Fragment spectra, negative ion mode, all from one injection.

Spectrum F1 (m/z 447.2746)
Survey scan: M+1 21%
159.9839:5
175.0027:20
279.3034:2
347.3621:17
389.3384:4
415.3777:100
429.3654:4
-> Composition C26H39O6-; not identified further. A better scan would help confirm this. Some main peaks are unassigned, so the spectrum may be mixed. tR 5994 s. Collision energy 35.

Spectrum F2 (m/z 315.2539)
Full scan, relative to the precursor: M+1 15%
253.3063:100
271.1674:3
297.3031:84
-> Best ion formula, uncertain: C18H35O4-. Some main peaks are unassigned, so the spectrum may be mixed. tR 6005 s. Collision energy 35.

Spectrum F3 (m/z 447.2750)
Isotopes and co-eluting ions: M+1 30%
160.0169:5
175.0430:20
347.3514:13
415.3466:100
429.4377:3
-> Composition C26H39O6-; not identified further. A better scan would help confirm this. Some main peaks are unassigned, so the spectrum may be mixed. tR 5998 s. Collision energy 35.

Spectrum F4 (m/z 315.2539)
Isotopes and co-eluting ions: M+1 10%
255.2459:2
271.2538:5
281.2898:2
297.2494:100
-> Ion C18H35O4-, likely [M-H]- of C18H36O4; structure open. Some main peaks are unassigned, so the spectrum may be mixed. tR 6010 s. Collision energy 35.

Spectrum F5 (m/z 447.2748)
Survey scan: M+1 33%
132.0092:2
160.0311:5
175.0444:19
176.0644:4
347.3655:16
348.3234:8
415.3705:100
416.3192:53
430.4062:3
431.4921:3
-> Composition C26H39O6-; not identified further. A better scan would help confirm this. Some main peaks are unassigned, so the spectrum may be mixed. tR 5997 s. Collision energy 35.

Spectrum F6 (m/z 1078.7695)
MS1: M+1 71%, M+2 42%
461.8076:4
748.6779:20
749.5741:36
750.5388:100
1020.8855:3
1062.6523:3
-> Best ion formula, uncertain: C61H109NO12P-. tR 5994 s. Collision energy 35.

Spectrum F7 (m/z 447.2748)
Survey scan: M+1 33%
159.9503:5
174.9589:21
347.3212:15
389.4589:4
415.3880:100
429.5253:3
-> Composition C26H39O6-; not identified further. A better scan would help confirm this. Some main peaks are unassigned, so the spectrum may be mixed. tR 5996 s. Collision energy 35.

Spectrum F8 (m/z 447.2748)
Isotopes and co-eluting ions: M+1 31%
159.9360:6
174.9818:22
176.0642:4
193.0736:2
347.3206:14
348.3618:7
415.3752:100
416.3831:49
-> Composition C26H39O6-; not identified further. A better scan would help confirm this. Some main peaks are unassigned, so the spectrum may be mixed. tR 6002 s. Collision energy 35.

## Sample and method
Listed for the study as a whole: Petroselinum crispum, blank sample
Mass spectrometer: LTQ-FT (Thermo Fisher Scientific)
This injection: tissue: root; organism: Petroselinum crispum; cultivar: Paramount
Dataset: LC-MS analysis of parsley
